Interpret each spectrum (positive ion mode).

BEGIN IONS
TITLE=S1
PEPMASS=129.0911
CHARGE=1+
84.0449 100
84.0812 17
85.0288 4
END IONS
Small ions: 84.0812 C5H10N+, 84.0449 C4H6NO+. tR 0.2 min.

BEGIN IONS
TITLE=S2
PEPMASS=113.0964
55.0186 9 C3H3O+ (C4H10 lost)
55.0550 13 C4H7+ (C3H6O lost)
57.0342 6 C3H5O+ (C4H8 lost)
67.0549 32 C5H7+ (C2H6O lost)
68.0501 7
69.0341 100 C4H5O+ (C3H8 lost)
69.0705 52 C5H9+ (C2H4O lost)
70.0293 6
70.0375 5
70.0657 5
71.0498 21 C4H7O+ (C3H6 lost)
72.0450 7
79.0548 25 C6H7+ (CH6O lost)
85.0652 4 C5H9O+ (C2H4 lost)
86.0606 19
86.0717 21
93.0701 5
95.0496 11
95.0859 10 C7H11+ (H2O lost)
96.0812 13
97.0651 13 C6H9O+ (CH4 lost)
111.0807 4
END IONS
Likely formula C7H12O ([M+H]+, ion C7H13O+). Estimated probability 0.88. tR 0.2 min.

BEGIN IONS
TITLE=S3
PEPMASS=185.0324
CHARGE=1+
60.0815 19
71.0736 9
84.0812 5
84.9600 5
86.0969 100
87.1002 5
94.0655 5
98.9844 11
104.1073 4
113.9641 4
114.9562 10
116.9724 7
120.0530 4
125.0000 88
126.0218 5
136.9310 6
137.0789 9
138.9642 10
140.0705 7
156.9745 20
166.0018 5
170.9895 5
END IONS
Best ion formula, uncertain: C5H10KN2O3+. This ion alone may not settle the call. tR 0.3 min.

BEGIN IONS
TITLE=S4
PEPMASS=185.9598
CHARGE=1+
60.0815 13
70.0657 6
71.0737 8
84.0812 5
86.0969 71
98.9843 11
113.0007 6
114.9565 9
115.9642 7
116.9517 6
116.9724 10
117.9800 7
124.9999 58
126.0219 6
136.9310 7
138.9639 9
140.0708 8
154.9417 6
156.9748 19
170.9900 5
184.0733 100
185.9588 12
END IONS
Likely inorganic or metal-containing ion. This scan alone may not settle the call. Estimated probability 0.78. tR 0.3 min.

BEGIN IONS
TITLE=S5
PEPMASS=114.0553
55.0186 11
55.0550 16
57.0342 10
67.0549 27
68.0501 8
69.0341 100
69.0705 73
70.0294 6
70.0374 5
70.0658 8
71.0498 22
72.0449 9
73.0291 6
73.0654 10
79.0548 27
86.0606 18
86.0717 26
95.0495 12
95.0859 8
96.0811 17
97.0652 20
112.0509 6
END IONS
Likely formula C5H7NO2 ([M+H]+, ion C5H8NO2+). tR 0.2 min.

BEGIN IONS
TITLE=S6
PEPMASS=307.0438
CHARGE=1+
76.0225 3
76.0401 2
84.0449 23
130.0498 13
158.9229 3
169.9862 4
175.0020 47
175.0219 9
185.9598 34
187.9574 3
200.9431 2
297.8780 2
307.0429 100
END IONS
Losses from the precursor: C5H8O4 to 175.0020. Small ions: 130.0498 C5H8NO3+, 84.0449 C4H6NO+. Ranked ion formulas (unconfirmed): C8H12N4O7P+ 0.32. tR 0.3 min.

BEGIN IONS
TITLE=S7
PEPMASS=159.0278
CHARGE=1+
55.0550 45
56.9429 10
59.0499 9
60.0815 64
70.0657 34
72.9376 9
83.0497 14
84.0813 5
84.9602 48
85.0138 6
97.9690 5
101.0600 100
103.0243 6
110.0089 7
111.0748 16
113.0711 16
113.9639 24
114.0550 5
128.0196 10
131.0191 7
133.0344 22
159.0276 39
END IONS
Small ions: 83.0497 C5H7O+, 59.0499 C3H7O+, 55.0550 C4H7+. tR 0.3 min.

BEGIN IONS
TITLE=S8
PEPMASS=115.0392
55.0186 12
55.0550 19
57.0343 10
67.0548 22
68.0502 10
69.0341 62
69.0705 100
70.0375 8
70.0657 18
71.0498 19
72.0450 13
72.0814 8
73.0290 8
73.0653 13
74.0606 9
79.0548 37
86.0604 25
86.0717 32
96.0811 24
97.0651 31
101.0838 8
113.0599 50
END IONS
Losses from the precursor: CO2 to 71.0498, CH2O2 to 69.0341, C2H4O2 to 55.0186. Small ions: 73.0290 C3H5O2+, 71.0498 C4H7O+, 69.0341 C4H5O+, 67.0548 C5H7+, 57.0343 C3H5O+, 55.0550 C4H7+, 55.0186 C3H3O+. tR 0.2 min.

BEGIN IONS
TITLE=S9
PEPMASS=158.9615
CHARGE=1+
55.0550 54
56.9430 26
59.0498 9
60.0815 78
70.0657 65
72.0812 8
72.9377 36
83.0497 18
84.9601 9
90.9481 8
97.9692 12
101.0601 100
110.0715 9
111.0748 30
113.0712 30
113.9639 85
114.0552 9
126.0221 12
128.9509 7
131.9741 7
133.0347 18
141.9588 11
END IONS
Likely inorganic or metal-containing ion. This scan alone may not settle the call. Estimated probability 0.78. tR 0.2 min.

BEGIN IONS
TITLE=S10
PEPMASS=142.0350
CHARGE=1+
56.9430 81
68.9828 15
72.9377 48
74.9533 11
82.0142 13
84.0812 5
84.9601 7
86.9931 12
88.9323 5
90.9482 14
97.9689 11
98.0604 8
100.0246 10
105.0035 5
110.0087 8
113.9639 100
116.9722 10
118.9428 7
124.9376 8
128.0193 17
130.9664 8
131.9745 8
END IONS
Likely inorganic or metal-containing ion. This scan alone may not settle the call. Estimated probability 0.78. tR 0.3 min.

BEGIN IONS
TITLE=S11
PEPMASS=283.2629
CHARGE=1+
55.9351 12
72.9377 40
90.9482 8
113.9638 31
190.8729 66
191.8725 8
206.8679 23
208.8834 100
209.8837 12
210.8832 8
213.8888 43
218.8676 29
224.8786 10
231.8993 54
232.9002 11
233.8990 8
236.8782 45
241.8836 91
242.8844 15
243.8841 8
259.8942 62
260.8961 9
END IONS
Likely inorganic or metal-containing ion. Estimated probability 0.80. tR 0.2 min.

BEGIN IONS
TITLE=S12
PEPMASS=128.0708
55.0550 100 C4H7+ (C2H3NO2 lost)
57.0342 28 C3H5O+ (C3H5NO lost)
57.0455 25
57.0706 23 C4H9+ (C2HNO2 lost)
67.0549 53 C5H7+ (CH3NO2 lost)
69.0341 28 C4H5O+ (C2H5NO lost)
69.0705 74 C5H9+ (CHNO2 lost)
71.0498 31 C4H7O+ (C2H3NO lost)
79.0548 30
81.0341 16 C5H5O+ (CH5NO lost)
81.0704 88
82.0657 68 C5H8N+ (CH2O2 lost)
83.0496 34 C5H7O+ (CH3NO lost)
83.0860 62
84.0449 89 C4H6NO+ (C2H4O lost)
84.0813 25 C5H10N+ (CO2 lost)
85.0289 16 C4H5O2+ (C2H5N lost)
85.0654 32 C5H9O+ (HNCO lost)
86.0605 30 C4H8NO+ (C2H2O lost)
100.0761 23 C5H10NO+ (CO lost)
111.0807 20
128.0707 38 C6H10NO2+ precursor
END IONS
Best ion formula, uncertain: C6H10NO2+. Estimated probability 0.78. tR 0.2 min.

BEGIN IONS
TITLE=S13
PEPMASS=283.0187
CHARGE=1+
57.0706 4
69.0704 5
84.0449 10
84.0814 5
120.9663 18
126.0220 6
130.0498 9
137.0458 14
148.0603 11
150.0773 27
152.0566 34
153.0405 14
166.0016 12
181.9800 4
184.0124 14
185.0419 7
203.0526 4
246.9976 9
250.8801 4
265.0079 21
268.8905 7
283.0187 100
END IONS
Losses from the precursor: 2 H2O to 246.9976, HPO3 to 203.0526, H3PO4 to 185.0419, C6H10O5 to 120.9663. Small ions: 69.0704 C5H9+, 57.0706 C4H9+. tR 0.3 min.

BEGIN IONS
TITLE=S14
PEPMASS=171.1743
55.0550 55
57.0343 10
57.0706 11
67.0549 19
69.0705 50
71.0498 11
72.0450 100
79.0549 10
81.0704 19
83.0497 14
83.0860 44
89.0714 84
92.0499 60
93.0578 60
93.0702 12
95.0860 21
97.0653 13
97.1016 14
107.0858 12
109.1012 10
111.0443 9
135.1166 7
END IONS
Likely formula C11H22O ([M+H]+, ion C11H23O+). tR 0.2 min.

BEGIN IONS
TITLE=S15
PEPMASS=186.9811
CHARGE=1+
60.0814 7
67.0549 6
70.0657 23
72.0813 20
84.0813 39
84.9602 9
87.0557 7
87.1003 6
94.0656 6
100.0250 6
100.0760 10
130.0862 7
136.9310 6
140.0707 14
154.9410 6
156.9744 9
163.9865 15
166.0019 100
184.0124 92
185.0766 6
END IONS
Likely inorganic or metal-containing ion. This scan alone may not settle the call. Estimated probability 0.78. tR 0.2 min.

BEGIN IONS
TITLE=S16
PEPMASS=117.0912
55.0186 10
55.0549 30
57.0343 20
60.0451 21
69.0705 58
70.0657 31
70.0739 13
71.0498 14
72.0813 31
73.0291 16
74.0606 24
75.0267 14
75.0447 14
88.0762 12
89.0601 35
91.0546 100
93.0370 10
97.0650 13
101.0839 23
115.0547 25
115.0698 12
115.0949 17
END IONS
Losses from the precursor: C2H4 to 89.0601, C3H6 to 75.0447, C2H6O to 71.0498. Small ions: 89.0601 C4H9O2+, 88.0762 C4H10NO+, 75.0447 C3H7O2+, 74.0606 C3H8NO+, 73.0291 C3H5O2+, 72.0813 C4H10N+, 71.0498 C4H7O+, 70.0657 C4H8N+, 69.0705 C5H9+, 60.0451 C2H6NO+, 57.0343 C3H5O+, 55.0549 C4H7+. tR 0.2 min.

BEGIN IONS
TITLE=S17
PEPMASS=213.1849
55.0550 68 C4H7+
57.0706 64 C4H9+
61.0112 18
67.0549 36 C5H7+
69.0705 100 C5H9+
71.0498 15 C4H7O+
71.0862 19 C5H11+
79.0549 20 C6H7+
81.0704 38 C6H9+
83.0860 70 C6H11+
85.0653 16 C5H9O+
88.0762 64
93.0702 23 C7H9+
95.0860 50 C7H11+
97.0653 14 C6H9O+
97.1016 45 C7H13+
107.0859 16 C8H11+
109.1016 14 C8H13+
111.1171 14 C8H15+
121.1012 14
129.0700 13
213.1850 17 C13H25O2+ precursor
END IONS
The ion is C13H25O2+. Estimated probability 0.99. tR 0.2 min.

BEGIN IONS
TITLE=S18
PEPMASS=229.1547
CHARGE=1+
58.0659 4 C3H8N+
59.0737 1
60.0815 6 C3H10N+
70.0657 29 C4H8N+
71.0690 1
112.0509 2
114.0552 4 C5H8NO2+
114.0916 1 C6H12NO+
124.0759 3 C7H10NO+
142.0863 27 C7H12NO2+ (C4H9NO lost)
143.0898 2
229.1545 100 C11H21N2O3+ precursor
END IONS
[M]+ of C11H21N2O3; best candidate, uncertain: Tmap, CC(C(=O)N1CCCC1C(=O)[O-])[N+](C)(C)C. Estimated probability 0.70. tR 0.3 min.
Ranked candidates for C11H20N2O3 [M]+: Tmap, CC(C(=O)N1CCCC1C(=O)[O-])[N+](C)(C)C: 0.70; none of these: 0.30

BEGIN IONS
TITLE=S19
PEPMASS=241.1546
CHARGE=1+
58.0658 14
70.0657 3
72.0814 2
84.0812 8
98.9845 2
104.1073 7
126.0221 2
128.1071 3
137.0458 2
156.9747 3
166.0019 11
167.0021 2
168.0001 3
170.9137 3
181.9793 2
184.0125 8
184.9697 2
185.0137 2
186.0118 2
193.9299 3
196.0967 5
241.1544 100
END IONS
Best ion formula, uncertain: C12H21N2O3+. This scan alone may not settle the call. tR 0.3 min.

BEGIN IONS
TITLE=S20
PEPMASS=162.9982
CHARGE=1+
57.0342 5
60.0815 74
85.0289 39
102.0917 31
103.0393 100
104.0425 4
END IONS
Likely inorganic or metal-containing ion. This scan alone may not settle the call. Estimated probability 0.59. tR 0.2 min.

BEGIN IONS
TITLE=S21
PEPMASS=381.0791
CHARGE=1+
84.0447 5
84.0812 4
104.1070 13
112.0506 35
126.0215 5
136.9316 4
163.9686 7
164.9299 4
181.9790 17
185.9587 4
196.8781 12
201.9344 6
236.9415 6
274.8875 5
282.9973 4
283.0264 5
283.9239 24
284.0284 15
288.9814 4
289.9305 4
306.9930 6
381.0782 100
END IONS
Likely inorganic or metal-containing ion. This scan alone may not settle the call. Estimated probability 0.78. tR 0.3 min.

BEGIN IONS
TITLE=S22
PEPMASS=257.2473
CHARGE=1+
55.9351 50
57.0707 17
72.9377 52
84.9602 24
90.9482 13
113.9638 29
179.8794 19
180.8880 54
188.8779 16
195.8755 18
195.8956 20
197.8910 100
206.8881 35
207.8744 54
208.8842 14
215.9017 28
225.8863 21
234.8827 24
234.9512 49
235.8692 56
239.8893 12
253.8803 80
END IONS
Likely inorganic or metal-containing ion. Estimated probability 0.80. tR 0.2 min.

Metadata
Sample origin: Mus musculus
Instrument: Q Exactive
Method: C8 column, positive mode, Q Exactive
Material: heart slices
Extract: methanol-water (1:1)
Latitude and longitude as deposited: 35.19 N, 97.44 W
Data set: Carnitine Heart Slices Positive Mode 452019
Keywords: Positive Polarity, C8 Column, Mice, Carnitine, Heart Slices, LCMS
